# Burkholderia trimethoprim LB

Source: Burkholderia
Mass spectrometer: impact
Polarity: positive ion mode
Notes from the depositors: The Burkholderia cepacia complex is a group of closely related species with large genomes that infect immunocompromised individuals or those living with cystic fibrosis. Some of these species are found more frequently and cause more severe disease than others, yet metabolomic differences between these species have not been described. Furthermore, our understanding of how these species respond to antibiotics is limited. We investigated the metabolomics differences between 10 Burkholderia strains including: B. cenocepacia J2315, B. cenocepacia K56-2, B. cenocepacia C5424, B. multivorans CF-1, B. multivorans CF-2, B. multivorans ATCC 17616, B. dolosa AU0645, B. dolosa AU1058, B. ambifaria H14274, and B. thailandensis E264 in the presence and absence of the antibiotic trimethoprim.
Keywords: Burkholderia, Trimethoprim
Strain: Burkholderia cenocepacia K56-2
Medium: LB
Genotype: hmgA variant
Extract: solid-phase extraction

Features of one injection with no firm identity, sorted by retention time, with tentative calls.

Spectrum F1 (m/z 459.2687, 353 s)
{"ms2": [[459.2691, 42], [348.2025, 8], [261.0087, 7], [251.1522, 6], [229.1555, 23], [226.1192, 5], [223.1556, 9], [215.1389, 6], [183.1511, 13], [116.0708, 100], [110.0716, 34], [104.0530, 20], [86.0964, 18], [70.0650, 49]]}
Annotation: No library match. No formula scored well. Small ions: 116.0708 C5H10NO2+, 86.0964 C5H12N+, 70.0650 C4H8N+. Often a marker: 86.0964 (leucine or isoleucine immonium), 70.0650 (proline immonium); isomers are possible.

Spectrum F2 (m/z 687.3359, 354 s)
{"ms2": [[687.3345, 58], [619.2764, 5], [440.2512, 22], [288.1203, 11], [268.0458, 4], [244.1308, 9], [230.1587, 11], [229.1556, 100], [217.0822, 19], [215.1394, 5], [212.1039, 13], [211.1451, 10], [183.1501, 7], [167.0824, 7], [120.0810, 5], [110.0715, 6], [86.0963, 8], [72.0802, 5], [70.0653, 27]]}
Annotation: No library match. No formula scored well. Small ions: 120.0810 C8H10N+, 110.0715 C5H8N3+, 86.0963 C5H12N+, 72.0802 C4H10N+, 70.0653 C4H8N+. Often a marker: 70.0653 (proline immonium); isomers are possible.

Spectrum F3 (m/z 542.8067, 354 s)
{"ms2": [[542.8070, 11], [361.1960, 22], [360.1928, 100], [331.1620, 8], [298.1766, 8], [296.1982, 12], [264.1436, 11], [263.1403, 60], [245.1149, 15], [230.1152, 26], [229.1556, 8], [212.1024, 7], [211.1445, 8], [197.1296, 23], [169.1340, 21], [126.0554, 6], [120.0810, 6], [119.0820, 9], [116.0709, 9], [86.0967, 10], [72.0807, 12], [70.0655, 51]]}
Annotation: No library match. No formula scored well. Small ions: 169.1340 C9H17N2O+, 126.0554 C6H8NO2+, 120.0810 C8H10N+, 119.0820 C4H11N2O2+, 116.0709 C5H10NO2+, 86.0967 C5H12N+, 72.0807 C4H10N+, 70.0655 C4H8N+. Often a marker: 70.0655 (proline immonium); isomers are possible.

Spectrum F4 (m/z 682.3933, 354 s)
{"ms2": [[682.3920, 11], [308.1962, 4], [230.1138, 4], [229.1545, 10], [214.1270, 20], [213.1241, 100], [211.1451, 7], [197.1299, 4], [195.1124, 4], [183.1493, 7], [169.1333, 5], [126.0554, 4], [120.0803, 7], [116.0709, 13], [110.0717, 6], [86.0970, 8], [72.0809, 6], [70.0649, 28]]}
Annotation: Ion formula probably C35H52N7O7+. This ion alone may not settle the call.

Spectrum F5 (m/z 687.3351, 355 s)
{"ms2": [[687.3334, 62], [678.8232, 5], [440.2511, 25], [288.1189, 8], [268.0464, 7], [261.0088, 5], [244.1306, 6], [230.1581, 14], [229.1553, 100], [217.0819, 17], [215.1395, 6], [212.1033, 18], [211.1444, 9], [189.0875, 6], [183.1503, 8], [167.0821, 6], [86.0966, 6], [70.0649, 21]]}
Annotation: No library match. No formula scored well. Small ions: 86.0966 C5H12N+, 70.0649 C4H8N+. Often a marker: 70.0649 (proline immonium); isomers are possible.

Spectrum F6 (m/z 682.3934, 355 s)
{"ms2": [[682.3916, 10, "C35H52N7O7+ precursor"], [344.1822, 4], [342.1818, 5, "C19H24N3O3+"], [245.1297, 6], [244.1302, 4], [230.1154, 3], [229.1544, 8, "C11H21N2O3+"], [214.1267, 28], [213.1236, 100, "C10H17N2O3+"], [211.1458, 7], [197.1295, 7], [195.1114, 4], [183.1501, 7], [169.1341, 4], [126.0556, 5, "C6H8NO2+"], [120.0809, 6, "C8H10N+"], [116.0715, 10], [86.0976, 5], [72.0811, 7, "C4H10N+"], [70.0651, 30, "C4H8N+"]]}
Annotation: Ion formula probably C35H52N7O7+. This ion alone may not settle the call.

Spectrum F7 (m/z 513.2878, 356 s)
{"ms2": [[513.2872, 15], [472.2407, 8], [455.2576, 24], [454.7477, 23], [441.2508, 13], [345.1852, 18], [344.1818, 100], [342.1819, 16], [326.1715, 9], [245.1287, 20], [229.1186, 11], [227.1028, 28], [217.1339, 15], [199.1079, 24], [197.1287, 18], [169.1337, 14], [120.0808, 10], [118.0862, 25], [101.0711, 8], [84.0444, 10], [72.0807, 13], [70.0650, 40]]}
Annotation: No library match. No formula scored well. Small ions: 169.1337 C9H17N2O+, 120.0808 C8H10N+, 118.0862 C5H12NO2+, 101.0711 C4H9N2O+, 84.0444 C4H6NO+, 72.0807 C4H10N+, 70.0650 C4H8N+. Often a marker: 70.0650 (proline immonium); isomers are possible.

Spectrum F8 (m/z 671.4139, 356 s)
{"ms2": [[671.4122, 52, "C35H55N6O7+ precursor"], [475.2815, 4], [474.2794, 25], [473.2761, 100, "C25H37N4O5+"], [377.2267, 7], [376.2234, 32, "C20H30N3O4+"], [360.1920, 11, "C19H26N3O4+"], [342.1813, 8, "C19H24N3O3+"], [279.1707, 20, "C15H23N2O3+"], [263.1399, 5], [246.1314, 4], [245.1289, 31, "C14H17N2O2+"], [218.1366, 3], [217.1338, 26, "C13H17N2O+"], [199.1444, 5, "C10H19N2O2+"], [195.1132, 9, "C10H15N2O2+"], [171.1493, 8, "C9H19N2O+"], [167.1177, 6, "C9H15N2O+"], [126.0550, 12, "C6H8NO2+"], [120.0807, 19, "C8H10N+"], [98.0603, 5, "C5H8NO+"], [70.0651, 17, "C4H8N+"]]}
Annotation: Tentatively CC(C)CC(NC(=O)C(Cc1ccccc1)NC(=O)C1CCCN1C(=O)C1CCCN1C(=O)C(NC(=O)C(N)C(C)C)C(C)C)C(=O)O or a related isomer (C35H54N6O7, [M+H]+). Likely class: Polypeptides.
Candidates for C35H54N6O7 [M+H]+, with the chance of each: 0.58 CC(C)CC(NC(=O)C(Cc1ccccc1)NC(=O)C1CCCN1C(=O)C1CCCN1C(=O)C(NC(=O)C(N)C(C)C)C(C)C)C(=O)O; 0.05 CCC(C)C(NC(=O)C(Cc1ccccc1)NC(=O)C1CCCN1C(=O)C1CCCN1C(=O)C(NC(=O)C(N)C(C)C)C(C)C)C(=O)O (in silico); 0.37 none of these

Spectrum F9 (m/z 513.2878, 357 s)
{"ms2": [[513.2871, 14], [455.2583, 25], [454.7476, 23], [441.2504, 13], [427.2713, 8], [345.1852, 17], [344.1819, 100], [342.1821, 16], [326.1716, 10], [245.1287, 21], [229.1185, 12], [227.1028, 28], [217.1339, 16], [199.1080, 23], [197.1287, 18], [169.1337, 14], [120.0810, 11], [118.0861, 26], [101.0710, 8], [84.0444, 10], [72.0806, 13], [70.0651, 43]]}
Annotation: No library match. No formula scored well. Small ions: 169.1337 C9H17N2O+, 120.0810 C8H10N+, 118.0861 C5H12NO2+, 101.0710 C4H9N2O+, 84.0444 C4H6NO+, 72.0806 C4H10N+, 70.0651 C4H8N+. Often a marker: 70.0651 (proline immonium); isomers are possible.

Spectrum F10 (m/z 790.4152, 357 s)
{"ms2": [[790.4147, 100, "C41H56N7O9+ precursor"], [408.1925, 4], [390.1823, 5], [384.2323, 11], [383.2294, 52, "C18H31N4O5+"], [337.2235, 4, "C17H29N4O3+"], [287.1800, 5], [286.1767, 35], [270.1464, 4, "C13H16N7+"], [261.1236, 25, "C14H17N2O3+"], [252.1348, 4, "C12H18N3O3+"], [245.1286, 10, "C14H17N2O2+"], [233.1286, 25, "C13H17N2O2+"], [230.1582, 9], [229.1550, 82, "C11H21N2O3+"], [217.1336, 11, "C13H17N2O+"], [183.1495, 4], [155.0816, 18, "C7H11N2O2+"], [136.0759, 13, "C8H10NO+"], [127.0867, 4, "C6H11N2O+"], [120.0807, 16, "C8H10N+"], [70.0651, 18, "C4H8N+"]]}
Annotation: [M+H]+ of C41H55N7O9; probably CCC(C)C(NC(=O)C1CCCN1C(=O)CNC(=O)C1CCCN1C(=O)C(Cc1ccccc1)NC(=O)C1CCCN1C(=O)C(N)Cc1ccc(O)cc1)C(=O)O or a near isomer.
Candidates for C41H55N7O9 [M+H]+, with the chance of each: 0.73 CCC(C)C(NC(=O)C1CCCN1C(=O)CNC(=O)C1CCCN1C(=O)C(Cc1ccccc1)NC(=O)C1CCCN1C(=O)C(N)Cc1ccc(O)cc1)C(=O)O; 0.27 none of these

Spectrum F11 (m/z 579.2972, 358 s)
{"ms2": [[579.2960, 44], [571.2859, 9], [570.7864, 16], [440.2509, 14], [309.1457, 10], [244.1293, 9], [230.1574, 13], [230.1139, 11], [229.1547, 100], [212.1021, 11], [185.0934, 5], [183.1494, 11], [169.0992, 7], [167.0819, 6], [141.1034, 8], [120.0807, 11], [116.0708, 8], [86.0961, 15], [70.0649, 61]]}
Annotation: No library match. No formula scored well. Small ions: 167.0819 C8H11N2O2+, 120.0807 C8H10N+, 116.0708 C5H10NO2+, 86.0961 C5H12N+, 70.0649 C4H8N+. Often a marker: 86.0961 (leucine or isoleucine immonium), 70.0649 (proline immonium); isomers are possible.

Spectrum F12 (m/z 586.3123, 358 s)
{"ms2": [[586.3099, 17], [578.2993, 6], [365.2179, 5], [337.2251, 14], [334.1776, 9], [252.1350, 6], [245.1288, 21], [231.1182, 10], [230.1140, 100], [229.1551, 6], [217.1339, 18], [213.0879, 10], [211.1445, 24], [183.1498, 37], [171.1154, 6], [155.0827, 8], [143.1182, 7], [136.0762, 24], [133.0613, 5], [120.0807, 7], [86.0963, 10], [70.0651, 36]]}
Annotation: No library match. No formula scored well. Small ions: 143.1182 C7H15N2O+, 136.0762 C8H10NO+, 120.0807 C8H10N+, 86.0963 C5H12N+, 70.0651 C4H8N+. Often a marker: 136.0762 (tyrosine immonium), 70.0651 (proline immonium); isomers are possible.

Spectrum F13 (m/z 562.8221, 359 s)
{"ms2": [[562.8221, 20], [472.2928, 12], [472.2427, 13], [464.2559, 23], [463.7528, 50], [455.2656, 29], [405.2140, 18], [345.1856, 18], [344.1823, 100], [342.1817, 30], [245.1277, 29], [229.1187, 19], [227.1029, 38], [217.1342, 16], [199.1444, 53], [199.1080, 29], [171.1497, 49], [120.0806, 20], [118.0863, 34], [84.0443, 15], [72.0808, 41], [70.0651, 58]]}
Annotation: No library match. No formula scored well. Small ions: 171.1497 C9H19N2O+, 120.0806 C8H10N+, 118.0863 C5H12NO2+, 84.0443 C4H6NO+, 72.0808 C4H10N+, 70.0651 C4H8N+. Often a marker: 120.0806 (phenylalanine immonium), 84.0443 (glutamate or glutamine fragment), 70.0651 (proline immonium); isomers are possible.

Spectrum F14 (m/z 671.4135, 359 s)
{"ms2": [[671.4131, 58, "C35H55N6O7+ precursor"], [474.2796, 26], [473.2766, 100], [377.2264, 7], [376.2244, 33], [360.1923, 12, "C19H26N3O4+"], [342.1825, 8], [279.1707, 21, "C15H23N2O3+"], [263.1398, 6, "C14H19N2O3+"], [246.1327, 4], [245.1288, 33, "C14H17N2O2+"], [218.1369, 5], [217.1339, 31, "C13H17N2O+"], [199.1447, 6, "C10H19N2O2+"], [195.1128, 10, "C10H15N2O2+"], [171.1497, 10, "C9H19N2O+"], [167.1182, 6, "C9H15N2O+"], [126.0548, 14, "C6H8NO2+"], [120.0809, 21, "C8H10N+"], [98.0600, 6, "C5H8NO+"], [72.0803, 4, "C4H10N+"], [70.0652, 24, "C4H8N+"]]}
Annotation: Tentatively CC(C)CC(NC(=O)C(Cc1ccccc1)NC(=O)C1CCCN1C(=O)C1CCCN1C(=O)C(NC(=O)C(N)C(C)C)C(C)C)C(=O)O or a related isomer (C35H54N6O7, [M+H]+).
Candidates for C35H54N6O7 [M+H]+, with the chance of each: 0.57 CC(C)CC(NC(=O)C(Cc1ccccc1)NC(=O)C1CCCN1C(=O)C1CCCN1C(=O)C(NC(=O)C(N)C(C)C)C(C)C)C(=O)O; 0.05 CCC(C)C(NC(=O)C(Cc1ccccc1)NC(=O)C1CCCN1C(=O)C1CCCN1C(=O)C(NC(=O)C(N)C(C)C)C(C)C)C(=O)O (in silico); 0.38 none of these

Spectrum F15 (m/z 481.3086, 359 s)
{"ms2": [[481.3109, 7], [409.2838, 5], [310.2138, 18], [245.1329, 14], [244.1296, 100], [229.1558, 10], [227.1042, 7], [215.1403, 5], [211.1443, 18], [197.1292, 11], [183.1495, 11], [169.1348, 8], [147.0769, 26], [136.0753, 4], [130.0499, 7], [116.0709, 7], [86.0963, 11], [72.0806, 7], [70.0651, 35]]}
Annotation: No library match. No formula scored well. Small ions: 130.0499 C5H8NO3+, 116.0709 C5H10NO2+, 86.0963 C5H12N+, 72.0806 C4H10N+, 70.0651 C4H8N+. Often a marker: 70.0651 (proline immonium); isomers are possible.

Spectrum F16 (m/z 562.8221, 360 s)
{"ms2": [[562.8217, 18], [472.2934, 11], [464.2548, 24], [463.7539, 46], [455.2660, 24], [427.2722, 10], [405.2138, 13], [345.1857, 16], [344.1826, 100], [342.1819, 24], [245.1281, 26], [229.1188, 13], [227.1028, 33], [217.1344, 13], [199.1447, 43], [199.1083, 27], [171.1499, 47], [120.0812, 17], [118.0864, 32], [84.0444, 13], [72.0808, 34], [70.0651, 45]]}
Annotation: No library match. No formula scored well. Small ions: 120.0812 C8H10N+, 118.0864 C5H12NO2+, 84.0444 C4H6NO+, 72.0808 C4H10N+, 70.0651 C4H8N+. Often a marker: 120.0812 (phenylalanine immonium), 70.0651 (proline immonium); isomers are possible.

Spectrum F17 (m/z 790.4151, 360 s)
{"ms2": [[790.4152, 100, "C41H56N7O9+ precursor"], [530.2971, 4, "C27H40N5O6+"], [408.1917, 4], [390.1821, 6], [384.2335, 9], [383.2297, 46], [337.2234, 5, "C17H29N4O3+"], [287.1812, 4], [286.1769, 33], [270.1463, 4, "C13H16N7+"], [261.1242, 23], [252.1349, 5, "C12H18N3O3+"], [245.1290, 11, "C14H17N2O2+"], [233.1288, 23, "C13H17N2O2+"], [230.1584, 9], [229.1551, 76, "C11H21N2O3+"], [217.1338, 9, "C13H17N2O+"], [183.1491, 5], [155.0817, 19, "C7H11N2O2+"], [136.0760, 12, "C8H10NO+"], [120.0811, 17, "C8H10N+"], [70.0651, 19, "C4H8N+"]]}
Annotation: [M+H]+ of C41H55N7O9; probably CCC(C)C(NC(=O)C1CCCN1C(=O)CNC(=O)C1CCCN1C(=O)C(Cc1ccccc1)NC(=O)C1CCCN1C(=O)C(N)Cc1ccc(O)cc1)C(=O)O or a near isomer.
Candidates for C41H55N7O9 [M+H]+, with the chance of each: 0.73 CCC(C)C(NC(=O)C1CCCN1C(=O)CNC(=O)C1CCCN1C(=O)C(Cc1ccccc1)NC(=O)C1CCCN1C(=O)C(N)Cc1ccc(O)cc1)C(=O)O; 0.27 none of these

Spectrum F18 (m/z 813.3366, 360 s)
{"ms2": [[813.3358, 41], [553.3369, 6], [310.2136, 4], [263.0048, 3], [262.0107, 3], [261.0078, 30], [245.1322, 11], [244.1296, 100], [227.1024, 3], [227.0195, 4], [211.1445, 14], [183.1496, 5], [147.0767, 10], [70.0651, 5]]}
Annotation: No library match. No formula scored well. Small ions: 147.0767 C5H11N2O3+, 70.0651 C4H8N+.

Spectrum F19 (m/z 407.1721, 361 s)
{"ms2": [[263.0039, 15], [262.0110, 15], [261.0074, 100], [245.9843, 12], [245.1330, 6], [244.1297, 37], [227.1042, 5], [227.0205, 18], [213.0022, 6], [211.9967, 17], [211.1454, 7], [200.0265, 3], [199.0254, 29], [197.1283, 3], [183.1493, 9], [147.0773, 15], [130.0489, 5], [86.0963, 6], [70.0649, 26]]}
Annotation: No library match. No formula scored well. Small ions: 86.0963 C5H12N+, 70.0649 C4H8N+. Often a marker: 70.0649 (proline immonium); isomers are possible.

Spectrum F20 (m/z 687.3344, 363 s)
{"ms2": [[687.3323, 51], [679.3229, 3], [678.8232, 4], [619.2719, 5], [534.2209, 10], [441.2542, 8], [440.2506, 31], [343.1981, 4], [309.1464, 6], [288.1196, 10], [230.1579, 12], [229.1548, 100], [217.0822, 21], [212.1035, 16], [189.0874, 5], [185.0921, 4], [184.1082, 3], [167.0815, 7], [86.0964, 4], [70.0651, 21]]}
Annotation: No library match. No formula scored well. Small ions: 167.0815 C8H11N2O2+, 70.0651 C4H8N+. Often a marker: 70.0651 (proline immonium); isomers are possible.

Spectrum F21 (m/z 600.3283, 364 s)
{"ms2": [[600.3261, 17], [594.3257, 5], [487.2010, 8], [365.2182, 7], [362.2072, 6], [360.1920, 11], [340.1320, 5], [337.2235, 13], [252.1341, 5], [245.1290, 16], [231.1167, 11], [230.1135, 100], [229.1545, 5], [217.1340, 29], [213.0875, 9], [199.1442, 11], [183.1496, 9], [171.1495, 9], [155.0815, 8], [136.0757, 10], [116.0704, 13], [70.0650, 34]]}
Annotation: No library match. Formula candidates: C32H46N3O8+, score 0.18. Small ions: 171.1495 C9H19N2O+, 155.0815 C7H11N2O2+, 136.0757 C8H10NO+, 116.0704 C5H10NO2+, 70.0650 C4H8N+. Often a marker: 70.0650 (proline immonium); isomers are possible.

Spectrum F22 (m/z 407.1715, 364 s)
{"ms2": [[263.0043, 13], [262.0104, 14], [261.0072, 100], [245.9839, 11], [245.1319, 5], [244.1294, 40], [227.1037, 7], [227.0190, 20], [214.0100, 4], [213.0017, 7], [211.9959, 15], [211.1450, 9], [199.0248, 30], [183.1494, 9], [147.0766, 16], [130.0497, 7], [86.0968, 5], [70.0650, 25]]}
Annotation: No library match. No formula scored well. Small ions: 147.0766 C5H11N2O3+, 130.0497 C5H8NO3+, 86.0968 C5H12N+, 70.0650 C4H8N+. Often a marker: 70.0650 (proline immonium); isomers are possible.
